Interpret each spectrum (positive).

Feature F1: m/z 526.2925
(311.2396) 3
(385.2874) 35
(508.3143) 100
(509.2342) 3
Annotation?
Ion formula C27H45NO7P+; adduct and structure open. This scan alone may not settle the call. Much of the strong signal is not assigned to this ion. RT = 899 s

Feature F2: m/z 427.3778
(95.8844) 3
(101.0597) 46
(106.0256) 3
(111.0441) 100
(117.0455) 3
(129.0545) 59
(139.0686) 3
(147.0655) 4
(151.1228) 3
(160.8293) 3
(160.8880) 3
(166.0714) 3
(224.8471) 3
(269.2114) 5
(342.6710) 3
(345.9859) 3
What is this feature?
C26H51O4+; most likely C26H50O4 as [M+H]+. No structure assigned. Class: Fatty Acyls. RT = 986 s.
Possible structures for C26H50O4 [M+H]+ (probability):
bis(8-methylnonyl) hexanedioate, CC(C)CCCCCCCOC(=O)CCCCC(=O)OCCCCCCCC(C)C (21%)
didecyl hexanedioate, CCCCCCCCCCOC(=O)CCCCC(=O)OCCCCCCCCCC (8%)
bis(5-methyl-2-propan-2-ylhexyl) hexanedioate, CC(C)CCC(COC(=O)CCCCC(=O)OCC(CCC(C)C)C(C)C)C(C)C (3%)
other (68%)
Assigned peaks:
101.0597 C5H9O2+
111.0441 C6H7O2+
129.0545 C6H9O3+
269.2114 C16H29O3+

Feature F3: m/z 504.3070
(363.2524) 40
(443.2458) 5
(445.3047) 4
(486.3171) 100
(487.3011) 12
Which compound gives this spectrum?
Ion formula C25H47NO7P+; adduct and structure open. This scan alone may not settle the call. Much of the strong signal is not assigned to this ion. RT = 1054 s

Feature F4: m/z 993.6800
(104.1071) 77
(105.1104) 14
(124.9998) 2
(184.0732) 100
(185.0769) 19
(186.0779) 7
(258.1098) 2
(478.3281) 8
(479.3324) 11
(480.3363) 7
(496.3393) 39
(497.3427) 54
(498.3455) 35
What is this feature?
Tentative composition C48H101N2O14P2+. What was isolated is the M+2 isotope of that ion. RT = 1059 s

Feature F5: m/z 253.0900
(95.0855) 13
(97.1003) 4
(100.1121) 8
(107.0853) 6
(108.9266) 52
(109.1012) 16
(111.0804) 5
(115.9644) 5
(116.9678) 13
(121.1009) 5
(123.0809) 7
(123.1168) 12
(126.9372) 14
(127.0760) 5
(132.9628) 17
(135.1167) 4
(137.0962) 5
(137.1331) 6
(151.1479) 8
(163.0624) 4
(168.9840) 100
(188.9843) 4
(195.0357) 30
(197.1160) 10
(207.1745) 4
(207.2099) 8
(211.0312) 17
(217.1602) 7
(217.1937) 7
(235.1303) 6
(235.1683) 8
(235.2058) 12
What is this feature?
By mass alone: 137.0962 C9H13O+, 123.1168 C9H15+, 123.0809 C8H11O+, 121.1009 C9H13+, 109.1012 C8H13+, 107.0853 C8H11+, 95.0855 C7H11+. Formula: undetermined. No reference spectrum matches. RT = 960 s

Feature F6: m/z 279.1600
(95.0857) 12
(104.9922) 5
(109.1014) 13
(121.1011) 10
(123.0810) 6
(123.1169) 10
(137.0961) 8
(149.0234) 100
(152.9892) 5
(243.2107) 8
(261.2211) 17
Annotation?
C16H23O4+; most likely C16H22O4 as [M+H]+. No structure assigned. Class: Benzene and substituted derivatives. RT = 965 s.
Possible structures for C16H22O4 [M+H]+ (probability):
Dibutyl phthalate, CCCCOC(=O)c1ccccc1C(=O)OCCCC (30%)
Diisobutyl phthalate, CC(C)COC(=O)c1ccccc1C(=O)OCC(C)C (7%)
MEHP, CCCCC(CC)COC(=O)c1ccccc1C(=O)O (5%)
other (58%)
Assigned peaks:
95.0857 C7H11+
109.1014 C8H13+
121.1011 C9H13+
123.0810 C8H11O+
123.1169 C9H15+
137.0961 C9H13O+
149.0234 C8H5O3+

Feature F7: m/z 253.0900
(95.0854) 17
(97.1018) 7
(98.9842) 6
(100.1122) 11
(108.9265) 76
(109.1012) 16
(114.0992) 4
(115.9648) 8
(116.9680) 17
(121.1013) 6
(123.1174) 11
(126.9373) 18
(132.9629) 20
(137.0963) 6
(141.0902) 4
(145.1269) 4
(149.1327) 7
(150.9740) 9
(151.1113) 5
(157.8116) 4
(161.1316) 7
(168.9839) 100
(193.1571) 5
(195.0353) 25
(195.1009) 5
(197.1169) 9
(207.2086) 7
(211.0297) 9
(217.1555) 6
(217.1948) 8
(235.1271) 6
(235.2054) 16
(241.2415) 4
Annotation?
By mass alone: 161.1316 C12H17+, 149.1327 C11H17+, 137.0963 C9H13O+, 123.1174 C9H15+, 121.1013 C9H13+, 109.1012 C8H13+, 97.1018 C7H13+, 95.0854 C7H11+. Formula: undetermined. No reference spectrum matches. RT = 1022 s

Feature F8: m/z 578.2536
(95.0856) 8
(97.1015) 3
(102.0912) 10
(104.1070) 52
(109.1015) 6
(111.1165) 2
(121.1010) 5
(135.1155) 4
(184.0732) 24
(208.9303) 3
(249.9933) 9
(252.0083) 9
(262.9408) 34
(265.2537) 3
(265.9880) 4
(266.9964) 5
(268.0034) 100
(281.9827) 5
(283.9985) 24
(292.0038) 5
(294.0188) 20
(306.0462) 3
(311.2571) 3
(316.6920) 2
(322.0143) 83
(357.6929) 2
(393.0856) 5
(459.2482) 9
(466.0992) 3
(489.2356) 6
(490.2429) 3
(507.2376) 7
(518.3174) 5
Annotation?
By mass alone: 121.1010 C9H13+, 109.1015 C8H13+, 104.1070 C5H14NO+, 95.0856 C7H11+. Formula: undetermined. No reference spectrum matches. RT = 1010 s

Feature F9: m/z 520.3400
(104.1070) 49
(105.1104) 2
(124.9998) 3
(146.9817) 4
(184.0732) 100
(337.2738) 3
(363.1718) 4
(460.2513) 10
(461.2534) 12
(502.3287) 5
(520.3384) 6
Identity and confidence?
Likely the lipid LPC 18:2 (C26H50NO7P, [M+H]+). RT = 1046 s.
Assigned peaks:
104.1070 C5H14NO+
184.0732 C5H15NO4P+
502.3287 C26H49NO6P+ (loss of H2O)
520.3384 C26H51NO7P+ precursor

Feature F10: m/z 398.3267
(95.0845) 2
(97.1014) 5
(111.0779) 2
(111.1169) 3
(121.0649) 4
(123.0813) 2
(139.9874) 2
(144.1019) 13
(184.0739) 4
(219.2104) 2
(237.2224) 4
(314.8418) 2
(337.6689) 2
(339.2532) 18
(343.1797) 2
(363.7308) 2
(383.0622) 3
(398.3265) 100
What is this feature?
Tentative composition C23H44NO4+. Class: Fatty Acyls. RT = 977 s.
Assigned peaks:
97.1014 C7H13+
111.1169 C8H15+
121.0649 C8H9O+
123.0813 C8H11O+
144.1019 C7H14NO2+
184.0739 C9H12O4+•
219.2104 C16H27+
237.2224 C16H29O+
339.2532 C20H35O4+ (loss of C3H9N)
398.3265 C23H44NO4+ precursor

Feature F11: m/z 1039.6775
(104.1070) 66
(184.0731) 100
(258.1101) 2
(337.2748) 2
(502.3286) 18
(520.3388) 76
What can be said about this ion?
Tentative composition C52H101N2O14P2+. Class: Glycerophospholipids. RT = 931 s.
Assigned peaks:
104.1070 C5H14NO+
184.0731 C5H15NO4P+
502.3286 C26H49NO6P+

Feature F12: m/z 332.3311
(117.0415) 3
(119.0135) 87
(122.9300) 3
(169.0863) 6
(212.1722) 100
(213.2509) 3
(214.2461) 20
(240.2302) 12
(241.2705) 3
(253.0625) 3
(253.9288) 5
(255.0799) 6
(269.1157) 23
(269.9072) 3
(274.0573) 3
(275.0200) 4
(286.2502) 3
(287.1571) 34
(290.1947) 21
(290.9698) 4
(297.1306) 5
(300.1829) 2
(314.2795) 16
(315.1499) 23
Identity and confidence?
Ion formula C23H42N+; adduct and structure open. This scan alone may not settle the call. Much of the strong signal is not assigned to this ion. RT = 1000 s

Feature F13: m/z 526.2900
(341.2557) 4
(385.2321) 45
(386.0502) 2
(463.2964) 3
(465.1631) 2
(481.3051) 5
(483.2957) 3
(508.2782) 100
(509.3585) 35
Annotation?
Ion formula C27H45NO7P+; adduct and structure open. This scan alone may not settle the call. RT = 969 s

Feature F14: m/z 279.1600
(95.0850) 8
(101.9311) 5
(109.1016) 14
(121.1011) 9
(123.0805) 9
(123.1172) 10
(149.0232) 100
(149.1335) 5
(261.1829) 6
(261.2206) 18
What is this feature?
C16H23O4+; most likely C16H22O4 as [M+H]+. No structure assigned. Class: Benzene and substituted derivatives. RT = 1040 s.
Possible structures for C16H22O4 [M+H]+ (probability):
Dibutyl phthalate, CCCCOC(=O)c1ccccc1C(=O)OCCCC (30%)
Diisobutyl phthalate, CC(C)COC(=O)c1ccccc1C(=O)OCC(C)C (7%)
MEHP, CCCCC(CC)COC(=O)c1ccccc1C(=O)O (5%)
other (58%)
Assigned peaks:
95.0850 C7H11+
109.1016 C8H13+
121.1011 C9H13+
123.0805 C8H11O+
123.1172 C9H15+
149.0232 C8H5O3+

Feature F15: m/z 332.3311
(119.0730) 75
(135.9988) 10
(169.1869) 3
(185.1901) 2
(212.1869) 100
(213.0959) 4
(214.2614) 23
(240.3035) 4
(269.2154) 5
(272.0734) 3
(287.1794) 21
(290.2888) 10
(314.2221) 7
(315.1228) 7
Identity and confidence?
Ion formula C23H42N+; adduct and structure open. This scan alone may not settle the call. RT = 938 s

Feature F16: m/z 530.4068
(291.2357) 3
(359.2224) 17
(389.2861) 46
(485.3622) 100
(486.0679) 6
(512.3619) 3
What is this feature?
Tentative composition C29H56NO7+. This scan alone may not settle the call. Much of the strong signal is not assigned to this ion. RT = 931 s

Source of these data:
Organism or sample type: Mus musculus
Instrument: LTQ Orbitrap Velos
Study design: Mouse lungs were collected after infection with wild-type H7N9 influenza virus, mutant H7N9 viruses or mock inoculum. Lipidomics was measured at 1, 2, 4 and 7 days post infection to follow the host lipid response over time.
This injection: material: lung; time: 2 days; method: lipidomics LC-MS/MS positive mode, LTQ Orbitrap Velos
Data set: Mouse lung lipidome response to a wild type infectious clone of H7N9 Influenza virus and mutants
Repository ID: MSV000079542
